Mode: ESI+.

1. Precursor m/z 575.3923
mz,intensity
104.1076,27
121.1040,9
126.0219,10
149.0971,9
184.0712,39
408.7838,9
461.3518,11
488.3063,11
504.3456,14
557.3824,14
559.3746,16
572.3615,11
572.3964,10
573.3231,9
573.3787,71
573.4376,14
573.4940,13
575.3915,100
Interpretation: Precursor loses H2O to 557.3824. Low-mass fragments fit 104.1076 C5H14NO+. Formula: undetermined. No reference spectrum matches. RT 8.9 min.

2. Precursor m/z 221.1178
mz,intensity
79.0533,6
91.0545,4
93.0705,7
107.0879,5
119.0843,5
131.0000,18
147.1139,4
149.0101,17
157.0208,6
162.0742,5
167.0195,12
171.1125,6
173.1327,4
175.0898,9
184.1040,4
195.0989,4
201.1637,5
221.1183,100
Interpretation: Low-mass fragments fit 93.0705 C7H9+, 91.0545 C7H7+. Formula: undetermined. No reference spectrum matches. RT 8.9 min.

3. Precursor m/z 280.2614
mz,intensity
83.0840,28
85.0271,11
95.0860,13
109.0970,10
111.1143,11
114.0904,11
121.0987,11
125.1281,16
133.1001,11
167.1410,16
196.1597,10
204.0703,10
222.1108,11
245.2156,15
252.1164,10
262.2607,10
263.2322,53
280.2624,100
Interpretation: Assigned ions: 167.1410 C11H19O+, 114.0904 C6H12NO+, 95.0860 C7H11+, 83.0840 C6H11+. Ion formula probably C18H34NO+. RT 8.9 min.

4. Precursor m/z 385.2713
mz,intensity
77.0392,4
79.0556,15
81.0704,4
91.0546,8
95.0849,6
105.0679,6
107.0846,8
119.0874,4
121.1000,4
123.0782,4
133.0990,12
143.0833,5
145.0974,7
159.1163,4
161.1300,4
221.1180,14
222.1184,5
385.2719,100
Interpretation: Main product ions: 221.1180 C13H17O3+, 79.0556 C6H7+. Ion formula probably C25H37O3+. RT 8.9 min.

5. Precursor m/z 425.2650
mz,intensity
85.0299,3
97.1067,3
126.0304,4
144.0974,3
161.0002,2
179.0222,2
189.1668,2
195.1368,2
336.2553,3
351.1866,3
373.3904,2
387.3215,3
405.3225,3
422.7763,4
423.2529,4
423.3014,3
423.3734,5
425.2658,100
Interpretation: Ion formula probably C20H42O7P+. This scan alone may not settle the call. RT 9.0 min.

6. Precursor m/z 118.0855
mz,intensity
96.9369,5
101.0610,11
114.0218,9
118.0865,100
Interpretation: The ion is C5H12NO2+. RT 9.0 min.

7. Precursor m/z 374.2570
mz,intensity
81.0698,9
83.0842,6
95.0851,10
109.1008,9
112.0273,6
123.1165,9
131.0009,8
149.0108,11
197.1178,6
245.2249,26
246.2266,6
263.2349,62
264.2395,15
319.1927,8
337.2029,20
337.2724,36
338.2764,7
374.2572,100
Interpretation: Assigned ions: 123.1165 C9H15+, 109.1008 C8H13+, 95.0851 C7H11+, 81.0698 C6H9+. Ion formula probably C25H32N3+. RT 9.0 min.

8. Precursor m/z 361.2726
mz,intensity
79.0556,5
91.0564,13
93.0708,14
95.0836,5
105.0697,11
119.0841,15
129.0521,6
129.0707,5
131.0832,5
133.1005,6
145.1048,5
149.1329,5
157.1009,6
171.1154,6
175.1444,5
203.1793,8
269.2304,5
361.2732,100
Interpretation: Fragment formulas: 119.0841 C9H11+, 105.0697 C8H9+, 93.0708 C7H9+. C23H37O3+; most likely C23H36O3 as [M+H]+. No structure assigned. RT 9.0 min.
Ranked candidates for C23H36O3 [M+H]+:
O-Arachidonoyl Glycidol, CCCCCC=CCC=CCC=CCC=CCCCC(=O)OCC1CO1 (0.32)
not listed (0.68)

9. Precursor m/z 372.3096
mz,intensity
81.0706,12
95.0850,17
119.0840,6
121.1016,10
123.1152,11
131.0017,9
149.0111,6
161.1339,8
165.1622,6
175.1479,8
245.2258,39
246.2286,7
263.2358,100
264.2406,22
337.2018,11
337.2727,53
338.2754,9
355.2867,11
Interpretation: Precursor loses H2O + NH3 to 337.2727. C21H42NO4+; most likely C21H38O4 as [M+NH4]+. No structure assigned. RT 9.0 min.

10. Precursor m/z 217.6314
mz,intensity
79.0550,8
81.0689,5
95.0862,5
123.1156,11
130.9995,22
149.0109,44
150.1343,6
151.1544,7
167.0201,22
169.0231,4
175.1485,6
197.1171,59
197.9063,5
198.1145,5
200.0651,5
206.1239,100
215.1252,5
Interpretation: Formula: undetermined. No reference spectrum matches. RT 9.1 min.

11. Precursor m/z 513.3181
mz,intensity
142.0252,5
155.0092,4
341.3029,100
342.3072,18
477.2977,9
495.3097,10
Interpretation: Precursor loses H2O to 495.3097. Fragment formulas: 495.3097 C24H48O8P+, 477.2977 C24H46O7P+, 341.3029 C21H41O3+, 155.0092 C3H8O5P+. Probably LPG 18:0, C24H49O9P, as [M+H]+. RT 9.1 min.

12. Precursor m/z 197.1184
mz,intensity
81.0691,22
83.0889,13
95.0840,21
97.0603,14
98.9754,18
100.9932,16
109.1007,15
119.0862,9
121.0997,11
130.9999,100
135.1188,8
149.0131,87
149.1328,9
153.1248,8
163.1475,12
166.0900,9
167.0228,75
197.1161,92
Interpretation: Low-mass fragments fit 149.1328 C11H17+. Formula: undetermined. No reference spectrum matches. RT 9.1 min.

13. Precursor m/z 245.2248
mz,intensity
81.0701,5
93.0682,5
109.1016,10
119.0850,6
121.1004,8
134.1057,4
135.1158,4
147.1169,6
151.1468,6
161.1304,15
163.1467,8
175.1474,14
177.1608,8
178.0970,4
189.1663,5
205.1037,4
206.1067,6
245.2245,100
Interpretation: Precursor loses C5H8 to 177.1608. Main product ions: 175.1474 C13H19+, 161.1304 C12H17+, 121.1004 C9H13+, 109.1016 C8H13+. Ion formula probably C18H29+. Possibly formed in the source. RT 9.2 min.

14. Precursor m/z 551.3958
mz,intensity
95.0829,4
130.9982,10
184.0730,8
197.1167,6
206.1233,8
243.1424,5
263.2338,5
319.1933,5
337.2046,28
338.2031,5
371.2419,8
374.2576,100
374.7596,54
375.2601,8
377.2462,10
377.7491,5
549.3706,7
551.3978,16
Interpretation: Ion formula probably C31H56N2O4P+. Another ion of the same compound would help confirm this. RT 9.2 min.

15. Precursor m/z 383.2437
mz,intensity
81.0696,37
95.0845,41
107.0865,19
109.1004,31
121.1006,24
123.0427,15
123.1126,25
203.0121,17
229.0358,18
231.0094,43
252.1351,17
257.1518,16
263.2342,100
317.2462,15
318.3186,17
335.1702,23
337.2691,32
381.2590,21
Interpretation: Ion formula probably C21H35O6+. The call may need more than this one scan. Much of the strong signal is not assigned to this ion. RT 9.2 min.

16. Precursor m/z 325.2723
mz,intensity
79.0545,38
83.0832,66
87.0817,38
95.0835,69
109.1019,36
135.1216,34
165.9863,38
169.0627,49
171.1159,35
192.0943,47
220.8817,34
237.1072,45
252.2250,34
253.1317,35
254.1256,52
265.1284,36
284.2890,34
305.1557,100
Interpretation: Low-mass fragments fit 109.1019 C8H13+, 87.0817 C5H11O+, 79.0545 C6H7+. Formula: undetermined. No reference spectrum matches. RT 9.2 min.

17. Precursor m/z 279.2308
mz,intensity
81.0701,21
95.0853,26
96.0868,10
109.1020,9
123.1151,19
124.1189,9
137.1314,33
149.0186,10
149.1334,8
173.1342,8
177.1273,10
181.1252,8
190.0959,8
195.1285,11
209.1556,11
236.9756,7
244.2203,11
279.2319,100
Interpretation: Fragments: 137.1314 C10H17+, 95.0853 C7H11+, 81.0701 C6H9+. The ion is C18H31O2+. RT 9.2 min.

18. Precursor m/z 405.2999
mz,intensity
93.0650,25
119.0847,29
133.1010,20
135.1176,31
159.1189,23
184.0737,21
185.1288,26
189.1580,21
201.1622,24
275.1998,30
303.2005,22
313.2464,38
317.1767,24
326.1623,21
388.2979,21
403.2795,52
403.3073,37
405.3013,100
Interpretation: Low-mass fragments fit 135.1176 C10H15+, 133.1010 C10H13+. Formula: undetermined. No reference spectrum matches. RT 9.2 min.

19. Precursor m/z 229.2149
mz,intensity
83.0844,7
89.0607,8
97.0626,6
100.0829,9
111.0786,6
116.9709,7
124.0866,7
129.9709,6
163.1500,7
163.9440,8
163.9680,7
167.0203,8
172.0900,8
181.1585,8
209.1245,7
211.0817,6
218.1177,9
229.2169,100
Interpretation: Ion formula probably C14H29O2+. This scan alone may not settle the call. RT 9.3 min.

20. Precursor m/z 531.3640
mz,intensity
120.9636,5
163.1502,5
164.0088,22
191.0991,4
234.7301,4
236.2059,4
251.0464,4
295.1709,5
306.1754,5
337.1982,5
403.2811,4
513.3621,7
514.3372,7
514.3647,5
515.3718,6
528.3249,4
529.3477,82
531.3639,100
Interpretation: Ion formula probably C30H52NaO6+. This scan alone may not settle the call. RT 9.3 min.

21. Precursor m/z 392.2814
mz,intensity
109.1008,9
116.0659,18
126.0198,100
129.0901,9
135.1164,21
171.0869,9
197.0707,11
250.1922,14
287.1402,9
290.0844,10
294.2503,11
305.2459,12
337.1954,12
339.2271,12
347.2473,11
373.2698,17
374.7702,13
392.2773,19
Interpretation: C20H42NO4S+; most likely C20H41NO4S as [M+H]+. No structure assigned. This scan alone may not settle the call. RT 9.3 min.
Ranked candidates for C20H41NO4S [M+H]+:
Tau-C18:0, CCCCCCCCCCCCCCCCCC(=O)NCCS(=O)(=O)O (0.30)
not listed (0.70)

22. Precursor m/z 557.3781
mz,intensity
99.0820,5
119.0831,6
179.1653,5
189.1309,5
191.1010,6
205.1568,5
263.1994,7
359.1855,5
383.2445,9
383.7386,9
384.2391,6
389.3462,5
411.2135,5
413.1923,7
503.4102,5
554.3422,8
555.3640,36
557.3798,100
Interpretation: Ion formula probably C32H54NaO6+. This scan alone may not settle the call. RT 9.3 min.

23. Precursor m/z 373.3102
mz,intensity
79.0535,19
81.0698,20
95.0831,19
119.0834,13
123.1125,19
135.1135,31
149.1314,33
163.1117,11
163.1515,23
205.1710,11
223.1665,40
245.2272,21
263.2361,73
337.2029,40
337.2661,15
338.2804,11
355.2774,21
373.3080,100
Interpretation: Ion formula probably C25H41O2+. This scan alone may not settle the call. RT 9.3 min.

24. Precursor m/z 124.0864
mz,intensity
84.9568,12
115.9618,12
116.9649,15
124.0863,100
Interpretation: Ion formula probably C6H10N3+. RT 9.3 min.

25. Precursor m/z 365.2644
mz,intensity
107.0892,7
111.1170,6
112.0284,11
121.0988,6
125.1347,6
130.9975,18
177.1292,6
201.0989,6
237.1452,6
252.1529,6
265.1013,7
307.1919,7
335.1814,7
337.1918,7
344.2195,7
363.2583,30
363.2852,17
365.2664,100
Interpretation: The ion is C20H38NaO4+. Another ion of the same compound would help confirm this. RT 9.4 min.

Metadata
Sample origin: Mus musculus
Mass spectrometer: maXis
Time: 11 months
Extract: ethanol-water (9:1)
Treatment: high-fat diet
Health: NASH, obesity, HCC
Strain: C57Bl/6
Antibiotics: none
Method: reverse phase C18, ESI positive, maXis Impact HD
Genotype: wild type
Material: feces
Dataset: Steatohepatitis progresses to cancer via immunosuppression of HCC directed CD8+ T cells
